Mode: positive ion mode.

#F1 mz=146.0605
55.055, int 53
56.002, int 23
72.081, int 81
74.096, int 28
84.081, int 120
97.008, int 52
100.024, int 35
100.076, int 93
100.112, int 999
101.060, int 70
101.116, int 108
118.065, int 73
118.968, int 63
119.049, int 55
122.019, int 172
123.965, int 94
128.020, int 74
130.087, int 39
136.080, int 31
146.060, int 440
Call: Composition C9H8NO+; not identified further. This scan alone may not settle the call. Some main peaks are unassigned, so the spectrum may be mixed. Eluted at 146 s.

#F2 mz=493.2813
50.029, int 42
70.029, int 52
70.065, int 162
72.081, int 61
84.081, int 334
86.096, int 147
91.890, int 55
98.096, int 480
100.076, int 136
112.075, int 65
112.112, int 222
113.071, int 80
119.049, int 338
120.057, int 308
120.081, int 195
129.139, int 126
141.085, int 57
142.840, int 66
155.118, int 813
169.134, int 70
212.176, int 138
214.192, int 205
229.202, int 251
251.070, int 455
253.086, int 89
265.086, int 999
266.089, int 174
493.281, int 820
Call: Tentatively O=C1C2c3cc(ccc3OC2c2ccc(O)cc2)C2CC(O)=NCCCN1CCCCNCCCN2 or a related isomer (C28H36N4O4, [M+H]+). Likely class: 2-arylbenzofuran flavonoids. Eluted at 147 s.
Structure candidates for C28H36N4O4 [M+H]+, most likely first: O=C1C2c3cc(ccc3OC2c2ccc(O)cc2)C2CC(O)=NCCCN1CCCCNCCCN2, p=37%; O=C1CC2NCCCCNCCCN(CCCN1)C(=O)C1c3cc2ccc3OC1c1ccc(O)cc1, p=8%; O=C1CC2NCCCNCCCCN(CCCN1)C(=O)C=Cc1ccc(O)c(c1)Oc1ccc2cc1, p=8%; O=C1CC2NCCCNCCCCN(CCCN1)C(=O)C1c3c(cccc32)OC1c1ccc(O)cc1, p=6%; none of these, p=41%
Fragment ions: 493.281 = C28H37N4O4+ precursor; 265.086 = C17H13O3+; 253.086 = C16H13O3+; 251.070 = C16H11O3+; 229.202 = C11H25N4O+; 214.192 = C11H24N3O+; 212.176 = C11H22N3O+; 169.134 = C9H17N2O+; 155.118 = C8H15N2O+; 129.139 = C7H17N2+; 120.081 = C8H10N+; 120.057 = C8H8O+•; 119.049 = C8H7O+; 113.071 = C5H9N2O+; 112.112 = C7H14N+; 112.075 = C6H10NO+; 100.076 = C5H10NO+; 98.096 = C6H12N+; 86.096 = C5H12N+; 84.081 = C5H10N+; 72.081 = C4H10N+; 70.065 = C4H8N+; 70.029 = C3H4NO+

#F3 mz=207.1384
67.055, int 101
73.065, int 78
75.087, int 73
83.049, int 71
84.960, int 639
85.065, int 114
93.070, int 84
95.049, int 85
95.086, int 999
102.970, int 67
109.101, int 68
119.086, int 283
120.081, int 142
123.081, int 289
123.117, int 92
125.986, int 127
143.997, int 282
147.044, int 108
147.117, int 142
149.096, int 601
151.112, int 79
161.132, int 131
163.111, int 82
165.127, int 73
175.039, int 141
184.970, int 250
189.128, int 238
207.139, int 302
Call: Losses from the precursor: H2O to 189.128, CH2O2 to 161.132, C2H4O2 to 147.117. By mass alone: 161.132 C12H17+, 147.117 C11H15+, 123.117 C9H15+, 119.086 C9H11+, 109.101 C8H13+, 95.086 C7H11+, 93.070 C7H9+, 67.055 C5H7+. Eluted at 147 s.

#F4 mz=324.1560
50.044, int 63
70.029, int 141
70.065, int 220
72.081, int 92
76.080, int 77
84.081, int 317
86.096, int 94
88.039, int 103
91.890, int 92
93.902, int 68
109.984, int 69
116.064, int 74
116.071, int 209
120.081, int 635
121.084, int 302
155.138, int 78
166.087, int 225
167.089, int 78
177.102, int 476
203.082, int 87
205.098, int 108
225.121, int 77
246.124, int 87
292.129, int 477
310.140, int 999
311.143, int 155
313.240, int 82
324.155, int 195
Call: Tentative composition C15H22N3O5+. This spectrum alone may not be enough to confirm it. Eluted at 148 s.
Structure candidates for C15H21N3O5 [M+H]+, most likely first: Gly-Thr-Phe, CC(O)C(NC(=O)CN)C(=O)NC(Cc1ccccc1)C(=O)O, p=33%; none of these, p=67%
Fragment ions: 324.155 = C15H22N3O5+ precursor; 310.140 = C14H20N3O5+ loss of CH2; 292.129 = C14H18N3O4+ loss of CH4O; 246.124 = C13H16N3O2+ loss of C2H6O3; 205.098 = C11H13N2O2+ loss of C4H9NO3; 203.082 = C11H11N2O2+ loss of C4H11NO3; 177.102 = C10H13N2O+ loss of C5H9NO4; 166.087 = C9H12NO2+ loss of C6H10N2O3; 120.081 = C8H10N+; 116.071 = C5H10NO2+; 88.039 = C3H6NO2+; 86.096 = C5H12N+; 84.081 = C5H10N+; 72.081 = C4H10N+; 70.065 = C4H8N+; 70.029 = C3H4NO+

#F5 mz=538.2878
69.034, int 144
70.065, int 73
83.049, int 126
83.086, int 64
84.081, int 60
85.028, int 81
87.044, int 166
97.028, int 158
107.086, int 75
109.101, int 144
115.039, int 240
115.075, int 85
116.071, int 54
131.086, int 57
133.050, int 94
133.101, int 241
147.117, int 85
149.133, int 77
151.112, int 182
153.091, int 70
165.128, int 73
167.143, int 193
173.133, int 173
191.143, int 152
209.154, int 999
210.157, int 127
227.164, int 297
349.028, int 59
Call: Tentative composition C24H44NO12+. Eluted at 149 s.
Fragment ions: 227.164 = C13H23O3+; 209.154 = C13H21O2+; 191.143 = C13H19O+; 173.133 = C13H17+; 167.143 = C11H19O+; 165.128 = C11H17O+; 153.091 = C9H13O2+; 151.112 = C10H15O+; 149.133 = C11H17+; 147.117 = C11H15+; 133.101 = C10H13+; 133.050 = C5H9O4+; 131.086 = C10H11+; 115.075 = C6H11O2+; 115.039 = C5H7O3+; 109.101 = C8H13+; 107.086 = C8H11+; 97.028 = C5H5O2+; 87.044 = C4H7O2+; 85.028 = C4H5O2+; 83.086 = C6H11+; 83.049 = C5H7O+; 69.034 = C4H5O+

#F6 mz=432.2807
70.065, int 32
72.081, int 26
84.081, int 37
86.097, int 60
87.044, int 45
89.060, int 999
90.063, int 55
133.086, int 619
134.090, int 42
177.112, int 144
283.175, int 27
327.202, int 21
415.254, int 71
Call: [M+NH4]+ of C18H38O10, probably Nonaethylene glycol, OCCOCCOCCOCCOCCOCCOCCOCCOCCO. Likely class: Organooxygen compounds. Eluted at 149 s.
Structure candidates for C18H38O10 [M+NH4]+, most likely first: Nonaethylene glycol, OCCOCCOCCOCCOCCOCCOCCOCCOCCO, p=86%; none of these, p=14%
Fragment ions: 415.254 = C18H39O10+ loss of NH3; 177.112 = C8H17O4+ (piece *CCOCCOCCOCCO); 133.086 = C6H13O3+ (piece *CCOCCOCCO); 89.060 = C4H9O2+ (piece *CCOCCO); 87.044 = C4H7O2+

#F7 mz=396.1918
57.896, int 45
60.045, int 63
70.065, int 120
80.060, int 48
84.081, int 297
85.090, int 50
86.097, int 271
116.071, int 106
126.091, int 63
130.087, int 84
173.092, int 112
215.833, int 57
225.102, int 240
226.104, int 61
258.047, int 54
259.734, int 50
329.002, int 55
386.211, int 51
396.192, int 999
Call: Tentative composition C22H26N3O4+. This scan alone may not settle the call. Eluted at 149 s.
Fragment ions: 396.192 = C22H26N3O4+ precursor; 225.102 = C14H13N2O+ loss of C8H13NO3; 173.092 = C7H13N2O3+; 130.087 = C6H12NO2+; 126.091 = C7H12NO+; 116.071 = C5H10NO2+; 86.097 = C5H12N+; 84.081 = C5H10N+; 70.065 = C4H8N+; 60.045 = C2H6NO+

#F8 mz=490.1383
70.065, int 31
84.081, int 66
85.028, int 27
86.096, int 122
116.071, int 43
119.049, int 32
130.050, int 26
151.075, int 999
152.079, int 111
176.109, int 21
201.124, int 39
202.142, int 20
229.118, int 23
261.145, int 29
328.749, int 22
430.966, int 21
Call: By mass alone: 86.096 C5H12N+, 84.081 C5H10N+. Eluted at 153 s.

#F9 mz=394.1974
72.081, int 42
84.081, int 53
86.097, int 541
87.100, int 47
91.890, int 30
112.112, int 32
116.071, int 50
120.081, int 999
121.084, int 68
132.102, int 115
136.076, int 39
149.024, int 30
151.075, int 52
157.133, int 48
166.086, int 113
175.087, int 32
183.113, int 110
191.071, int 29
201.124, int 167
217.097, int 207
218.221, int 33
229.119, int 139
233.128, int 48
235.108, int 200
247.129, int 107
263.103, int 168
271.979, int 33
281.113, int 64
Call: Likely formula C19H27N3O6 ([M+H]+, ion C19H28N3O6+). Likely class: Polypeptides. Eluted at 153 s.
Structure candidates for C19H27N3O6 [M+H]+, most likely first: Phe-Asp-Ile, CCC(C)C(NC(=O)C(CC(=O)O)NC(=O)C(N)Cc1ccccc1)C(=O)O, p=19%; Phe-Asp-Leu, CC(C)CC(NC(=O)C(CC(=O)O)NC(=O)C(N)Cc1ccccc1)C(=O)O, p=13%; none of these, p=68%
Fragment ions: 281.113 = C13H17N2O5+ loss of C6H11NO; 263.103 = C13H15N2O4+ loss of C6H13NO2; 247.129 = C10H19N2O5+ loss of C9H9NO; 235.108 = C12H15N2O3+ loss of C7H13NO3; 233.128 = C13H17N2O2+ loss of C6H11NO4; 229.119 = C10H17N2O4+ loss of C9H11NO2; 217.097 = C12H13N2O2+ loss of C7H15NO4; 201.124 = C9H17N2O3+ loss of C10H11NO3; 183.113 = C9H15N2O2+; 166.086 = C9H12NO2+; 157.133 = C8H17N2O+; 151.075 = C9H11O2+; 132.102 = C6H14NO2+; 120.081 = C8H10N+; 116.071 = C5H10NO2+; 86.097 = C5H12N+; 84.081 = C5H10N+; 72.081 = C4H10N+

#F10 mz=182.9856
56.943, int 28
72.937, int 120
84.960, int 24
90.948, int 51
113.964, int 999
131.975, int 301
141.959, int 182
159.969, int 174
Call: Reads as inorganic or metal-containing ion. Eluted at 154 s.

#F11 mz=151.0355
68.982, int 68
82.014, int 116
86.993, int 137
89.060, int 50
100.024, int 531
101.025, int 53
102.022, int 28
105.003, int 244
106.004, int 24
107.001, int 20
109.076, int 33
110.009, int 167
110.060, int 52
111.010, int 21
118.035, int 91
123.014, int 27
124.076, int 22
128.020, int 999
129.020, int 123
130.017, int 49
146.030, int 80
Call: Likely magnesium adduct ion: MgC5H7N2O2+. Eluted at 155 s.

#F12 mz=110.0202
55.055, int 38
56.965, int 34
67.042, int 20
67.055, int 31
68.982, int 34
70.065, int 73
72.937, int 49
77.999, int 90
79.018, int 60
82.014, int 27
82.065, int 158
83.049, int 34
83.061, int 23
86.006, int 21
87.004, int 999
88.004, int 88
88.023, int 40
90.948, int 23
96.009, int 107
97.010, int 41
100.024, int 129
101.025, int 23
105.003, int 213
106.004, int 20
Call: Likely magnesium adduct ion: MgC2H4N3O+. Eluted at 156 s.

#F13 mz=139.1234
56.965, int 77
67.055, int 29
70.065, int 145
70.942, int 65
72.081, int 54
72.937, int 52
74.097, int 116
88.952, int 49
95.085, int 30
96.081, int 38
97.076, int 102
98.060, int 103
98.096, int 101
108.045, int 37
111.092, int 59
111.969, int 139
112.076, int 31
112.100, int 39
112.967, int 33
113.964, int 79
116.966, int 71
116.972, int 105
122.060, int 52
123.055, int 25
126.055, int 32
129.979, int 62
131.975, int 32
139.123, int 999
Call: Tentative composition C8H15N2+. This spectrum alone may not be enough to confirm it. Eluted at 157 s.

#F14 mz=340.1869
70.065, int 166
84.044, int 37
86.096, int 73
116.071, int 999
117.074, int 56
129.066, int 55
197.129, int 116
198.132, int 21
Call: Tentatively CCC(C)C(NC(=O)C1CCC(=O)N1)C(=O)N1CCCC1C(=O)O or a related isomer (C16H25N3O5, [M+H]+). Eluted at 157 s.
Structure candidates for C16H25N3O5 [M+H]+, most likely first: CCC(C)C(NC(=O)C1CCC(=O)N1)C(=O)N1CCCC1C(=O)O, p=60%; CC(C)CC(NC(=O)C1CCC(=O)N1)C(=O)N1CCCC1C(=O)O, p=11%; none of these, p=29%
Fragment ions: 197.129 = C10H17N2O2+ loss of C6H9NO3; 129.066 = C5H9N2O2+; 116.071 = C5H10NO2+; 86.096 = C5H12N+; 70.065 = C4H8N+

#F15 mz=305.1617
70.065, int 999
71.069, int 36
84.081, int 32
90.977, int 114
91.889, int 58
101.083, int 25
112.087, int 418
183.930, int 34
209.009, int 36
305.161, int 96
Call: Tentative composition C15H21N4O3+. Eluted at 157 s.
Structure candidates for C15H20N4O3 [M+H]+, most likely first: COc1cc(C=CC(=O)NC2CCCN2C(=N)N)ccc1O (in silico), p=13%; none of these, p=87%
Fragment ions: 305.161 = C15H21N4O3+ precursor; 112.087 = C5H10N3+ loss of C10H11NO3; 70.065 = C4H8N+

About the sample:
Species: Mus musculus
Mass spectrometer: Q Exactive
Treatment: mono-colonized with Neisseria mucosa
Material: feces
Project: Mono-Colonized GF Reporter Mice
